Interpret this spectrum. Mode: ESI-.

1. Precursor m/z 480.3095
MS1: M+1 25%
91.565(7); 283.264(100) C18H35O2-
ID: Tentatively the lipid LPE 18:0 (C23H48NO7P, [M-H]-). Estimated probability 0.52. tR 2.4 min. Collision energy 32.5.

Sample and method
Species: Homo sapiens
Acquired on: Thermo Q Exactive Orbitrap
Study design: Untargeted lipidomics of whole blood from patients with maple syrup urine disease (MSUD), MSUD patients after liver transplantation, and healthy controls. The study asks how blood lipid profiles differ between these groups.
Material: whole blood
Method: reversed-phase C18, negative mode
Extract: methanol
Clinical group: MSUD after liver transplant
Sample: disease state: MSUD with transplant
Data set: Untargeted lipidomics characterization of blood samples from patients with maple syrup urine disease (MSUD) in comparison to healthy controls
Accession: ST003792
